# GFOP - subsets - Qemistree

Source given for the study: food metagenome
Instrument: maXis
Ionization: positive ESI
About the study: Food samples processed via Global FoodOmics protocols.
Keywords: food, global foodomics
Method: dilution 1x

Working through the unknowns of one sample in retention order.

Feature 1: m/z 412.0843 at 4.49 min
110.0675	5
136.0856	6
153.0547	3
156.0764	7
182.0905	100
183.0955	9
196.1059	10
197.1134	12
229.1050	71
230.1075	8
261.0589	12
Tentative formulas, best first: C14H20N3NaO8P+ (score 0.10, explains 100%). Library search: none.

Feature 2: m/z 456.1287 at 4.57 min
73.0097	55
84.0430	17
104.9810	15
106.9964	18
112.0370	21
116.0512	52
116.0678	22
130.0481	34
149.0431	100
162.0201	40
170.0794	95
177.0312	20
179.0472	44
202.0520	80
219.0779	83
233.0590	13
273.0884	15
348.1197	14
Fragment formulas: 202.0520 C8H12NO3S+, 170.0794 C8H12NO3+. Best ion formula, uncertain: C16H30N3O6S3+.

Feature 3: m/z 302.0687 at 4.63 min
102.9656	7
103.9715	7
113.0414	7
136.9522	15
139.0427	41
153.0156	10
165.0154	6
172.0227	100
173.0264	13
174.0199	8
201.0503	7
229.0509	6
Tentative formulas, best first: C12H16NO6S+ (score 0.52, explains 89%). The first would be C12H15NO6S as [M+H]+. Under C12H16NO6S+: assigned ions: 174.0199 C6H8NO3S+, 172.0227 C6H6NO5+, 153.0156 C7H5O4+, 139.0427 C4H11O3S+, 136.9522 C2HO5S+, 113.0414 C6H9S+. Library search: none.

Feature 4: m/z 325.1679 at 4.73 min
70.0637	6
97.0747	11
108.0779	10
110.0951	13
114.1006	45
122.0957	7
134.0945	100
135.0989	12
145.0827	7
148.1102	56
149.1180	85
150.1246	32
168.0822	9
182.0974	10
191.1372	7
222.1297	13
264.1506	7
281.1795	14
Small ions: 122.0957 C8H12N+, 70.0637 C4H8N+. Tentative formulas, best first: C15H25N4O2S+ (score 0.10, explains 97%). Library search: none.

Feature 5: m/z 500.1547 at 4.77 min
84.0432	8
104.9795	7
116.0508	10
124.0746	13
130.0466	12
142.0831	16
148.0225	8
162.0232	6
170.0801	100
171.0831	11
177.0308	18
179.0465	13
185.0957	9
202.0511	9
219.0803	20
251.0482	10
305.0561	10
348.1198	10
No formula scored well. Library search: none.

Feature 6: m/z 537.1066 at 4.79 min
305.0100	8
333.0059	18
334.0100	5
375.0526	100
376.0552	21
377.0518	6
Mass differences fit C6H10O5 to 375.0526. Tentative formulas, best first: C24H25O12S+ (score 0.21, explains 100%). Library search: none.

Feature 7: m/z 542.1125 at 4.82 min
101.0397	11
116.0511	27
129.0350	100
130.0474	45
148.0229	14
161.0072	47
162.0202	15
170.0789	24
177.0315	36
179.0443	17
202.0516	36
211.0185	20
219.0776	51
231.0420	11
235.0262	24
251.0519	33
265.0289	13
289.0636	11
No formula scored well. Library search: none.

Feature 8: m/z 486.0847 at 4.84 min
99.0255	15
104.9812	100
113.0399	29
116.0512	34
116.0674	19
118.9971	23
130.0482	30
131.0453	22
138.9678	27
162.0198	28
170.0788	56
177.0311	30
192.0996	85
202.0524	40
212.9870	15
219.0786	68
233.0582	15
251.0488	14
Likely inorganic or metal-containing ion. This scan alone may not settle the call.
